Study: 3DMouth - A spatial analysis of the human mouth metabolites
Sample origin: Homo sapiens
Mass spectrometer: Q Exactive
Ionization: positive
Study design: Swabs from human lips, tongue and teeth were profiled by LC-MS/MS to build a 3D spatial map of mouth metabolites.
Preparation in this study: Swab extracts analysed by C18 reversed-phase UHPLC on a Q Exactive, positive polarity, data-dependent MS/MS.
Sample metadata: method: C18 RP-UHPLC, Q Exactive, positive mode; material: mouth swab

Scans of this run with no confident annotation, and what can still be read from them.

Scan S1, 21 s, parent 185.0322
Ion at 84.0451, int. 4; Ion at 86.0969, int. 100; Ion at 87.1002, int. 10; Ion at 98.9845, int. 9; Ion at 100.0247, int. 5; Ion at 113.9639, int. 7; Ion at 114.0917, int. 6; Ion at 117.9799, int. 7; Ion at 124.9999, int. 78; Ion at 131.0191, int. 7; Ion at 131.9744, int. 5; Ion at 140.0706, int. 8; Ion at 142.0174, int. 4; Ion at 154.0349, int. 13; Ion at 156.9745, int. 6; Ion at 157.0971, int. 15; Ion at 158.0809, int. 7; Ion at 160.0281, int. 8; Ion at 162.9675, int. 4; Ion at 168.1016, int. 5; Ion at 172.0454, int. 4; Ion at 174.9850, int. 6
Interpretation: No annotation.

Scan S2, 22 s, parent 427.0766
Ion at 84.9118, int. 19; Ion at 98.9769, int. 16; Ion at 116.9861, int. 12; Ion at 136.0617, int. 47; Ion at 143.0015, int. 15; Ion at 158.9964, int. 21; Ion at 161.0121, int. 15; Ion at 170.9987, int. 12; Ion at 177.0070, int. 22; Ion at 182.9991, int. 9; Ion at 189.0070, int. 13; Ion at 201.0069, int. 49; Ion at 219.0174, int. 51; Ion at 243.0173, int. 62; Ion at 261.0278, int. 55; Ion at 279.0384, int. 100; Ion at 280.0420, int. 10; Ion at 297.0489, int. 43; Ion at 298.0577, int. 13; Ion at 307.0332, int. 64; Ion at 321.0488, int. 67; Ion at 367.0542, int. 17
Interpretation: Unknown.

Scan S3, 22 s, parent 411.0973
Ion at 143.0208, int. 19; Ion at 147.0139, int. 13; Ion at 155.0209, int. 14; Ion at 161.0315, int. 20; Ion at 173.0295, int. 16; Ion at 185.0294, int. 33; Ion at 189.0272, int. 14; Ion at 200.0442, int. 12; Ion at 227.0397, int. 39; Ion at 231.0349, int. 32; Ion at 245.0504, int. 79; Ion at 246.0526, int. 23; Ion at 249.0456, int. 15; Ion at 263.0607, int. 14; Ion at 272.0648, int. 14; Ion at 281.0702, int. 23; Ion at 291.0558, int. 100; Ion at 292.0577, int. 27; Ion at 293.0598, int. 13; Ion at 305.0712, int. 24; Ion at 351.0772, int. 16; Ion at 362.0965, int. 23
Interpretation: Precursor loses C2H4O2 to 351.0772, C6H10O5 to 249.0456, C6H12O6 to 231.0349. Tentative formulas, best first: C16H19N4O7S+ (score 0.33, explains 95%).

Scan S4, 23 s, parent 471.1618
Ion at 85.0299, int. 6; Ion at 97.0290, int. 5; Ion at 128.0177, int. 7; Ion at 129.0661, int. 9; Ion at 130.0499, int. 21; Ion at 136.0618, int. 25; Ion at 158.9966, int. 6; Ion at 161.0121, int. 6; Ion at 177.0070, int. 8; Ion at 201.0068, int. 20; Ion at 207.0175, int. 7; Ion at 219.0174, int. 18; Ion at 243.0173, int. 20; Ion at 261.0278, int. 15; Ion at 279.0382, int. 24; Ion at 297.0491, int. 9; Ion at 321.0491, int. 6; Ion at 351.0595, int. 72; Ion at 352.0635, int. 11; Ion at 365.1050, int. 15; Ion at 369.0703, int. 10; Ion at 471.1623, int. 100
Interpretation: Ion formula probably C20H32KO10+. This ion alone may not settle the call. Some main peaks are unassigned, so the spectrum may be mixed.

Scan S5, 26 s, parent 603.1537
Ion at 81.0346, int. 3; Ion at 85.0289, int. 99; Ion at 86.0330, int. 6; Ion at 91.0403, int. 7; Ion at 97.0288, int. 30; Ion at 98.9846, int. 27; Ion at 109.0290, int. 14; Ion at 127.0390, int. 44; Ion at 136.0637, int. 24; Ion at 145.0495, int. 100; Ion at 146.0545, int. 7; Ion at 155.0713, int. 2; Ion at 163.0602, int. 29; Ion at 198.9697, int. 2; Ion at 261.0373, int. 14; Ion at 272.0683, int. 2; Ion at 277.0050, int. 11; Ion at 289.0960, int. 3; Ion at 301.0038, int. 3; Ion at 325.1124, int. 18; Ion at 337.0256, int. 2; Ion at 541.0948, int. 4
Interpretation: Small ions: 109.0290 C6H5O2+, 97.0288 C5H5O2+, 85.0289 C4H5O2+.

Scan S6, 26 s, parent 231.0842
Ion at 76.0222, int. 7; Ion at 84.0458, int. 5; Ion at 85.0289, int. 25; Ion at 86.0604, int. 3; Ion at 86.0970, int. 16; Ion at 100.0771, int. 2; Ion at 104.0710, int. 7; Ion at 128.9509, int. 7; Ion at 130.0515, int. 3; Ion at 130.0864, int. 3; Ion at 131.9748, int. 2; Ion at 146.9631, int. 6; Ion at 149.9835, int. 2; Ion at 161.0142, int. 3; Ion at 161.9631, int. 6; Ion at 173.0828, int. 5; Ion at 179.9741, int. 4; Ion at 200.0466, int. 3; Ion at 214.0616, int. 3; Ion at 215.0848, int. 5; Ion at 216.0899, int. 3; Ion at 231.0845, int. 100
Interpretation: Small ions: 86.0604 C4H8NO+.

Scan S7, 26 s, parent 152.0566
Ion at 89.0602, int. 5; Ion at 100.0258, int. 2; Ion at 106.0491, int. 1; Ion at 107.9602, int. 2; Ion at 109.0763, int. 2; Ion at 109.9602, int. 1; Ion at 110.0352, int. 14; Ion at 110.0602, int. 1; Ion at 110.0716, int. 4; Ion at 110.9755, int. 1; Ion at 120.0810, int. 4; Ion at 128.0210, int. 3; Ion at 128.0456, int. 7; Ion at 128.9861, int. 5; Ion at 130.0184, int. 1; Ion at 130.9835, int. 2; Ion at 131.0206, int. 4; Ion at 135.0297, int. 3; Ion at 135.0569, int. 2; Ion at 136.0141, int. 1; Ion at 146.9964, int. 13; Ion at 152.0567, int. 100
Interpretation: Composition C5H6N5O+; not identified further.

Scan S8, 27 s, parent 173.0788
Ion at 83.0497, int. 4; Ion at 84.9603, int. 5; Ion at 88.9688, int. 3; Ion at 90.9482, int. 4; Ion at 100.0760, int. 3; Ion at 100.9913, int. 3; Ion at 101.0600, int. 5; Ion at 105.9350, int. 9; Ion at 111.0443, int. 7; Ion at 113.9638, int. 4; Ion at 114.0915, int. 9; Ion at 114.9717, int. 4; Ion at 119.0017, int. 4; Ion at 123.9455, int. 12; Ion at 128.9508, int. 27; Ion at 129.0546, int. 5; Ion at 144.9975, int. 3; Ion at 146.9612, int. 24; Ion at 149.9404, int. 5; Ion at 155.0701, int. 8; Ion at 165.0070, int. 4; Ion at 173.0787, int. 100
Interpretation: Ion formula probably C7H10N4Na+. May be an in-source fragment.

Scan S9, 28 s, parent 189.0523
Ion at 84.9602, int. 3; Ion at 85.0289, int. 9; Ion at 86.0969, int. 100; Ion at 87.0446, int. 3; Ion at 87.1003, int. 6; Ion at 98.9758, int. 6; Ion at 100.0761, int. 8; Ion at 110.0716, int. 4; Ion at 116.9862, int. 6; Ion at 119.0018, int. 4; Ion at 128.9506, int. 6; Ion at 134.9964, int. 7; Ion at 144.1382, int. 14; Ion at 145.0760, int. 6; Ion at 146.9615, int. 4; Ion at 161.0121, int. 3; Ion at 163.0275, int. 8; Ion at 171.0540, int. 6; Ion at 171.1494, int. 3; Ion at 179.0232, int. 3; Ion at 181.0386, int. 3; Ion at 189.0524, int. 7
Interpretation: Small ions: 100.0761 C5H10NO+, 85.0289 C4H5O2+.

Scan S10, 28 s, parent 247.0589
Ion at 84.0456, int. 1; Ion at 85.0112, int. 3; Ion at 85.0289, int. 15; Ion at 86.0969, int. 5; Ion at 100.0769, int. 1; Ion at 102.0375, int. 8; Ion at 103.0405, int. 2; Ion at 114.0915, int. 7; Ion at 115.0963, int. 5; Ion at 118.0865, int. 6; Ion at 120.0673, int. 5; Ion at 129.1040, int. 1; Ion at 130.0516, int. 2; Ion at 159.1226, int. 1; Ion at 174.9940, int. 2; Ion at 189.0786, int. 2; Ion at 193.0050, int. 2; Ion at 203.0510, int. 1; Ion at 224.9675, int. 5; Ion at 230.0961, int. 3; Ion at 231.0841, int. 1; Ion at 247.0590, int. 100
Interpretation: Ion formula probably C9H12KN4O2+. This ion alone may not settle the call.

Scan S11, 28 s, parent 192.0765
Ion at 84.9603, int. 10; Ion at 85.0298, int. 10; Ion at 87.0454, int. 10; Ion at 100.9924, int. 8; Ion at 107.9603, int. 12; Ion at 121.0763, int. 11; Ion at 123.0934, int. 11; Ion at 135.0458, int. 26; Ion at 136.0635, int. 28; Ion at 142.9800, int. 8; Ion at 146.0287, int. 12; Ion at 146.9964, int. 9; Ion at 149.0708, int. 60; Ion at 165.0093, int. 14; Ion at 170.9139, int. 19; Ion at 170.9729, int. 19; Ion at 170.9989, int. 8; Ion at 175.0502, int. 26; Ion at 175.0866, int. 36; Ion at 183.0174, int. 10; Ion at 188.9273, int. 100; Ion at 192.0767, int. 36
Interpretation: C9H10N3O2+; most likely C9H9N3O2 as [M+H]+. No structure assigned. Some main peaks are unassigned, so the spectrum may be mixed.

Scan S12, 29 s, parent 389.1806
Ion at 83.0498, int. 6 "C5H7O+"; Ion at 97.0298, int. 1; Ion at 101.0613, int. 4; Ion at 111.0443, int. 13 "C6H7O2+"; Ion at 127.0769, int. 5; Ion at 129.0548, int. 6 "C6H9O3+"; Ion at 136.0619, int. 6; Ion at 136.0773, int. 4; Ion at 149.0233, int. 84 "C8H5O3+"; Ion at 155.0702, int. 100; Ion at 156.0739, int. 10; Ion at 165.0570, int. 4; Ion at 167.0362, int. 10; Ion at 173.0807, int. 31 "C8H13O4+"; Ion at 174.0868, int. 3; Ion at 182.0811, int. 7; Ion at 192.0796, int. 5; Ion at 209.1031, int. 9 "C8H17O6+"; Ion at 217.1071, int. 15 "C10H17O5+"; Ion at 261.1364, int. 2; Ion at 345.1551, int. 6 "C16H25O8+"; Ion at 389.1802, int. 43 "C18H29O9+ (precursor)"
Interpretation: Tentatively 1,4,7,14,17-pentaoxacyclotricosane-8,13,18,23-tetrone, O=C1CCCCC(=O)OCCOC(=O)CCCCC(=O)OCCOCCO1 (C18H28O9, [M+H]+). (p = 0.64).
Structure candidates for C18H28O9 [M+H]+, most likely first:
  1,4,7,14,17-pentaoxacyclotricosane-8,13,18,23-tetrone, O=C1CCCCC(=O)OCCOC(=O)CCCCC(=O)OCCOCCO1 (64%)
  other (36%)

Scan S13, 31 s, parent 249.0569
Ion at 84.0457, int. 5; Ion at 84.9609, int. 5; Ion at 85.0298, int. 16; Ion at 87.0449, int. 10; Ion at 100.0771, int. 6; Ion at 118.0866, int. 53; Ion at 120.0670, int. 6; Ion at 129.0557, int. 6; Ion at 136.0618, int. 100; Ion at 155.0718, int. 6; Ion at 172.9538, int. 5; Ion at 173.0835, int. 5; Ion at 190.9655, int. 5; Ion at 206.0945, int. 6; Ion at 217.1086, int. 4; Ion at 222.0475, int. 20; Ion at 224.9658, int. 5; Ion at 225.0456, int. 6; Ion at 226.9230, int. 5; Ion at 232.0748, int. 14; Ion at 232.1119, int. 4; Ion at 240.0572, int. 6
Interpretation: Precursor loses HCN to 222.0475. Small ions: 129.0557 C6H9O3+.

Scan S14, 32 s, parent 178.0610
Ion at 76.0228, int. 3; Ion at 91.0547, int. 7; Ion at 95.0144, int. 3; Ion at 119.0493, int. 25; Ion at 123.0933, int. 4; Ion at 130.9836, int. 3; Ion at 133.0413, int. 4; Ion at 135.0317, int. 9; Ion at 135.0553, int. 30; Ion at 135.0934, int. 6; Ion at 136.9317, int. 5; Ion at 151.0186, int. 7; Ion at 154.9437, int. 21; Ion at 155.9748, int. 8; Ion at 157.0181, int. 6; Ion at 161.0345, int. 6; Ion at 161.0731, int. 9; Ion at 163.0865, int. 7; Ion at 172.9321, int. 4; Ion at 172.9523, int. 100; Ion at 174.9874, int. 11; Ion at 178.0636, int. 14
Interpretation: Composition C8H8N3O2+; not identified further.

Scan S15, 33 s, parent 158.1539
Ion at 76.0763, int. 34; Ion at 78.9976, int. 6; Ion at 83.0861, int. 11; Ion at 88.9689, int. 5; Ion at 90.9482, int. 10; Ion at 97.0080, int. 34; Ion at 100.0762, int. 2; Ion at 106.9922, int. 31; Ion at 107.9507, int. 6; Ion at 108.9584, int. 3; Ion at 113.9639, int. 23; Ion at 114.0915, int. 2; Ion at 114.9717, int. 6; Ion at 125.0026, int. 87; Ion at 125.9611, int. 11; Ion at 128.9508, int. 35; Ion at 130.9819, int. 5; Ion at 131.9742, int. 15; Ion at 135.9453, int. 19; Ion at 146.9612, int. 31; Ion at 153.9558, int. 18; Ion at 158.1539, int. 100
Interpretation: Ion formula probably C9H20NO+. A better scan would help confirm this. Some main peaks are unassigned, so the spectrum may be mixed.

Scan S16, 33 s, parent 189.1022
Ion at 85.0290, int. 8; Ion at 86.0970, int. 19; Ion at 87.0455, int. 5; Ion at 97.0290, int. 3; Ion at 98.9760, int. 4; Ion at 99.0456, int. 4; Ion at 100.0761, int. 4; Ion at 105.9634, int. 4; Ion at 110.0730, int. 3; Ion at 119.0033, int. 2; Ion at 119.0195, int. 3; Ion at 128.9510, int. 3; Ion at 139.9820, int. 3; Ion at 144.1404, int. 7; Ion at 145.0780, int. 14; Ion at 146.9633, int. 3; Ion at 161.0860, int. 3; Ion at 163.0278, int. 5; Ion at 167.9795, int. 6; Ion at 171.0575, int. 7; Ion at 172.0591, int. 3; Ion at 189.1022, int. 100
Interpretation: C11H13N2O+; most likely C11H12N2O as [M+H]+. No structure assigned.

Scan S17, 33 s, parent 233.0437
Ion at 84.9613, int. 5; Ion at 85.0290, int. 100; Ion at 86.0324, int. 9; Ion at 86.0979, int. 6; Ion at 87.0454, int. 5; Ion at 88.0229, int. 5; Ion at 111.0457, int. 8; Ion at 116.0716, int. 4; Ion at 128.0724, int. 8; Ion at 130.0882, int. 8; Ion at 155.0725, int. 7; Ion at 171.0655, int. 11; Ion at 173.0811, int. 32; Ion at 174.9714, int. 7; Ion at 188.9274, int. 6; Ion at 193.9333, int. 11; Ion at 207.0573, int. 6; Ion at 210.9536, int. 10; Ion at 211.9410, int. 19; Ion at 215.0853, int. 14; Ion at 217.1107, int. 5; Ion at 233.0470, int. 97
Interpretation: Likely inorganic or metal-containing ion. A better scan would help confirm this. (p = 0.78)

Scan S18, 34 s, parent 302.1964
Ion at 85.0661, int. 3; Ion at 97.0300, int. 6; Ion at 102.0917, int. 42 "C5H12NO+"; Ion at 110.0726, int. 2; Ion at 112.0523, int. 8; Ion at 123.1169, int. 15 "C9H15+"; Ion at 127.0391, int. 42 "C6H7O3+"; Ion at 136.0619, int. 38; Ion at 137.0669, int. 3; Ion at 145.0495, int. 12 "C6H9O4+"; Ion at 148.0628, int. 4; Ion at 152.0578, int. 3; Ion at 162.0762, int. 19 "C6H12NO4+"; Ion at 164.0587, int. 6; Ion at 166.0738, int. 5; Ion at 177.0647, int. 11; Ion at 178.0745, int. 7; Ion at 202.1073, int. 51 "C9H16NO4+"; Ion at 203.1143, int. 6; Ion at 268.8948, int. 7; Ion at 275.0289, int. 5; Ion at 302.1960, int. 100 "C15H28NO5+ (precursor)"
Interpretation: C15H28NO5+; most likely C15H27NO5 as [M+H]+. No structure assigned. A better scan would help confirm this. (p = 0.78).
Structure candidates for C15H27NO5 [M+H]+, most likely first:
  CC1(C)CC(O)CC(C)(C)N1CCOC(=O)CCC(=O)O (42%)
  other (58%)

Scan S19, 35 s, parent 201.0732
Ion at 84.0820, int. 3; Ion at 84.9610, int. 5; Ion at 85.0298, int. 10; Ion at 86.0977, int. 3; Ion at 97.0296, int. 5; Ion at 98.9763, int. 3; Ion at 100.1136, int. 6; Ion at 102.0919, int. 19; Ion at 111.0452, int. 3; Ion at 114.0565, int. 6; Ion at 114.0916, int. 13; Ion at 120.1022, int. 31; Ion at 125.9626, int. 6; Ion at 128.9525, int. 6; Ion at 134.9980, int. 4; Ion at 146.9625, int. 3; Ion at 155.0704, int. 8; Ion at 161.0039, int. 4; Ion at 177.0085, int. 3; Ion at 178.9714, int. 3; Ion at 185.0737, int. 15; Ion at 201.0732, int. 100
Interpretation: Ion formula probably C7H14NaO5+. The call may need more than this one scan.

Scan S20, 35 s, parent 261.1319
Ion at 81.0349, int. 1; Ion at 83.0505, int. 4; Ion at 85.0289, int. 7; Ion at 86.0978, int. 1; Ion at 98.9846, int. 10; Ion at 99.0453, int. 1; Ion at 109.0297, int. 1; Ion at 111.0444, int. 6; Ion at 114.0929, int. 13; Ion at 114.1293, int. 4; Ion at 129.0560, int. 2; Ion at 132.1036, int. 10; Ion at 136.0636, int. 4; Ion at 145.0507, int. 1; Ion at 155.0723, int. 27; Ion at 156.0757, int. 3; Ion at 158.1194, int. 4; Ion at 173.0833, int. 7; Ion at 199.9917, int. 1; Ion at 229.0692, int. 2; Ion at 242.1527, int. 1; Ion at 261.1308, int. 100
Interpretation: Small ions: 111.0444 C6H7O2+, 85.0289 C4H5O2+.

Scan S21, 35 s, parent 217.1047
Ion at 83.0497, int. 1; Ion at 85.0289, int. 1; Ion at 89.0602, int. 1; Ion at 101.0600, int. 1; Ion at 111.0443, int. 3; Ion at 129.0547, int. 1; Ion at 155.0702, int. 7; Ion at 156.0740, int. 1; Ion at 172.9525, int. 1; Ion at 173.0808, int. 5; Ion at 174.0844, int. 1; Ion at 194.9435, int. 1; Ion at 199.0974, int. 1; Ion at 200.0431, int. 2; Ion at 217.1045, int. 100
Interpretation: Small ions: 89.0602 C4H9O2+. Tentative formulas, best first: C8H18NaO5+ (score 0.48, explains 68%).

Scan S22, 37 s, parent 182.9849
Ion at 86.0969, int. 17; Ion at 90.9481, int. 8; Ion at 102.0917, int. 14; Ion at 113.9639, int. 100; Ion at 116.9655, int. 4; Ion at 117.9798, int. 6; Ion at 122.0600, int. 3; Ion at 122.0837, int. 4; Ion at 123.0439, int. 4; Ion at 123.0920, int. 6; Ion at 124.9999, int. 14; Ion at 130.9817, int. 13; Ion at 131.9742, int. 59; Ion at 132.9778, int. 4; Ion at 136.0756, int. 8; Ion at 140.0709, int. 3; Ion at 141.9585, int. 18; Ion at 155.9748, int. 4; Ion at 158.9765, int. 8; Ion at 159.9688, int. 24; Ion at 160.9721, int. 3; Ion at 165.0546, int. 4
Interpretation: Reads as iron adduct ion (FeC5H7N2O2+). (p = 0.77)
